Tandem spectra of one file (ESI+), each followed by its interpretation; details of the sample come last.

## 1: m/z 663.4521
495.2657 = 1.000 C30H40O4P+
551.3279 = 0.617 C34H48O4P+
607.3907 = 0.151 C38H56O4P+ (C4H8 lost)
439.2028 = 0.147 C26H32O4P+
Interpretation: [M+H]+ of C42H63O4P, probably Tris(2,4-di-tert-butylphenyl)phosphate, CC(C)(C)c1ccc(OP(=O)(Oc2ccc(C(C)(C)C)cc2C(C)(C)C)Oc2ccc(C(C)(C)C)cc2C(C)(C)C)c(C(C)(C)C)c1. RT = 77.4 min.
Possible structures for C42H63O4P [M+H]+ (probability): Tris(2,4-di-tert-butylphenyl)phosphate, CC(C)(C)c1ccc(OP(=O)(Oc2ccc(C(C)(C)C)cc2C(C)(C)C)Oc2ccc(C(C)(C)C)cc2C(C)(C)C)c(C(C)(C)C)c1, p=80%; tris(3,5-ditert-butylphenyl) phosphate, CC(C)(C)c1cc(OP(=O)(Oc2cc(C(C)(C)C)cc(C(C)(C)C)c2)Oc2cc(C(C)(C)C)cc(C(C)(C)C)c2)cc(C(C)(C)C)c1, p=4%; something else, p=16%

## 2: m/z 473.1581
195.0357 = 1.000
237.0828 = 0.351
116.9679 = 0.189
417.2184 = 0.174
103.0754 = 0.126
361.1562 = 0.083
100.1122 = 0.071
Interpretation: Low-mass fragments fit 103.0754 C5H11O2+, 100.1122 C6H14N+. RT = 77.4 min

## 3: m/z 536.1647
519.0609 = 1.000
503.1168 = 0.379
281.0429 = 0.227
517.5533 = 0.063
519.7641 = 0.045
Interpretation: Likely siloxane background ion. This scan alone may not settle the call. RT = 77.8 min

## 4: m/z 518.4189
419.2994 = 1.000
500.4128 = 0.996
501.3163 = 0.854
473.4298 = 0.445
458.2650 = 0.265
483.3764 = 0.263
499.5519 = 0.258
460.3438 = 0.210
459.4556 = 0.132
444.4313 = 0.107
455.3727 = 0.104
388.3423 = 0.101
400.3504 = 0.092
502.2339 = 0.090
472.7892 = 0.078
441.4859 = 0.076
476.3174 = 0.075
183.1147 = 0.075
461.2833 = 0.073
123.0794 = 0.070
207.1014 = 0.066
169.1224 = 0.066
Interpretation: Best ion formula, uncertain: C32H56NO4+. RT = 77.8 min

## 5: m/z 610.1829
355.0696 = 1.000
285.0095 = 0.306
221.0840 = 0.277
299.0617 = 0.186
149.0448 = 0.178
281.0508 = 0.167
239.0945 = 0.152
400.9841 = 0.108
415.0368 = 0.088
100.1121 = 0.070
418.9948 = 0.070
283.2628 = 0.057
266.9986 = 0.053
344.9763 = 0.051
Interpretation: Low-mass fragments fit 149.0448 C5H9O5+, 100.1121 C6H14N+. RT = 77.8 min

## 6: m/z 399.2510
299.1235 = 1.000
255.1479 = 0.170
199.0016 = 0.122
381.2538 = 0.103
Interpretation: The ion is C18H40O7P+. This scan alone may not settle the call. RT = 77.9 min

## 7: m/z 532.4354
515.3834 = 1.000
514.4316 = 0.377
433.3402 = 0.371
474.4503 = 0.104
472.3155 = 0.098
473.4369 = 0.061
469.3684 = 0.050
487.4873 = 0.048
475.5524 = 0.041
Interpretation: Best ion formula, uncertain: C33H58NO4+. Some main peaks are unassigned, so the spectrum may be mixed. RT = 78.0 min

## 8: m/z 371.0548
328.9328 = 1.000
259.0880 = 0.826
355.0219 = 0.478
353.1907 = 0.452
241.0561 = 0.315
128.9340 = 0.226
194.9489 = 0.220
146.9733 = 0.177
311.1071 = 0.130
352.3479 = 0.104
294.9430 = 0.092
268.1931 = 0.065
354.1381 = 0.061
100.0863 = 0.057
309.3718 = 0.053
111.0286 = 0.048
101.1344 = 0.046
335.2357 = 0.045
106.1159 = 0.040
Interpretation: Likely metal adduct ion. This scan alone may not settle the call. RT = 78.2 min

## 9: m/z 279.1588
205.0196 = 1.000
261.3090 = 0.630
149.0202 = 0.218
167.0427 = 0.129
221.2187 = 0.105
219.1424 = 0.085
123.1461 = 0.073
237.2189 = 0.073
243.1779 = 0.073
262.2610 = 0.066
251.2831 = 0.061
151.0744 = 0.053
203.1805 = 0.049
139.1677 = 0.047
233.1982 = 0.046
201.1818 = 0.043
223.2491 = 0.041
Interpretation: The ion is C16H23O4+. This scan alone may not settle the call. Some main peaks are unassigned, so the spectrum may be mixed. RT = 78.4 min

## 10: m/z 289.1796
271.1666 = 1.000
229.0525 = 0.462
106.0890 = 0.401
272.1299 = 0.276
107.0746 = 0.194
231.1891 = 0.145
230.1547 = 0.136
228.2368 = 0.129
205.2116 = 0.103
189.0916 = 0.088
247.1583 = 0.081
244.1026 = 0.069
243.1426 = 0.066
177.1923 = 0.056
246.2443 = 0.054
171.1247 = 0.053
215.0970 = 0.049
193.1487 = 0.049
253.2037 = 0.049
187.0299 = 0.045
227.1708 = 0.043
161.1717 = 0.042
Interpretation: Best ion formula, uncertain: C18H25O3+. Some main peaks are unassigned, so the spectrum may be mixed. RT = 78.4 min

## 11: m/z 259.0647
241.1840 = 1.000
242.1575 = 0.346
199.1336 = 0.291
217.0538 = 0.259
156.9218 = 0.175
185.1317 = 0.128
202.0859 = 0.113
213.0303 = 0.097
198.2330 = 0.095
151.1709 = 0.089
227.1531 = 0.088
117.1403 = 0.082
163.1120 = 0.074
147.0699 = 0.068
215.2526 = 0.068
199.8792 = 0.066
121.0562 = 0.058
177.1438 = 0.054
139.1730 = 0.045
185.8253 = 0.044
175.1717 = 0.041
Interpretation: Precursor loses C2H2O to 217.0538. Low-mass fragments fit 163.1120 C11H15O+. RT = 78.4 min

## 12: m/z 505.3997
487.3909 = 1.000 C30H51N2O3+ (H2O lost)
488.3168 = 0.194
445.3928 = 0.158 C29H51NO2+•
447.2987 = 0.153
469.3000 = 0.123
459.4907 = 0.102
489.2357 = 0.092
355.2329 = 0.089
470.2498 = 0.082
161.1590 = 0.075
277.2411 = 0.066
411.3690 = 0.064
416.3155 = 0.058 C26H42NO3+ (C4H11NO lost)
417.3655 = 0.057
307.3408 = 0.054
497.3177 = 0.054
211.1555 = 0.048
393.4390 = 0.047
406.3214 = 0.046
433.2083 = 0.045
377.4337 = 0.044
491.5401 = 0.044
Interpretation: Best ion formula, uncertain: C30H53N2O4+. RT = 78.6 min.
Possible structures for C30H52N2O4 [M+H]+ (probability): CC(CCC(=O)NCCN1CCCC1)C1CCC2C3C(O)CC4CC(O)CCC4(C)C3CC(O)C12C, p=16%; something else, p=84%

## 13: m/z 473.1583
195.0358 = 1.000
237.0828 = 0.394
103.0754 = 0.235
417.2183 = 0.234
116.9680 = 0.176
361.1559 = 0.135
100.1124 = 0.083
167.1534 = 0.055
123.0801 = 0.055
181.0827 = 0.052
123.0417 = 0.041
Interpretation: Low-mass fragments fit 103.0754 C5H11O2+, 100.1124 C6H14N+. RT = 78.6 min

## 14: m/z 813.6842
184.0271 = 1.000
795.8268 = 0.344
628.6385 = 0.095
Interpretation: Best ion formula, uncertain: C47H94N2O6P+. RT = 78.8 min

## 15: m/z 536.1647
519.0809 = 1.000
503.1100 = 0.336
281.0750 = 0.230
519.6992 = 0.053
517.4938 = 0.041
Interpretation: Likely siloxane background ion. This scan alone may not settle the call. RT = 78.9 min

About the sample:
Sample origin: Mus musculus
Mass spectrometer: LTQ Orbitrap Velos Pro
Study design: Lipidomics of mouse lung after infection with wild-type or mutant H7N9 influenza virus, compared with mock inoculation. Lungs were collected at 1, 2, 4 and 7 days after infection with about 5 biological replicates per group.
Run details: material: lung; method: lipidomics LC-MS/MS positive mode, LTQ Orbitrap Velos Pro; treatment: mock inoculation (PBS); time: 1 days
Data set: Mouse lung lipidomics response to a wild type infectious clone of H7N9 Influenza virus and mutants
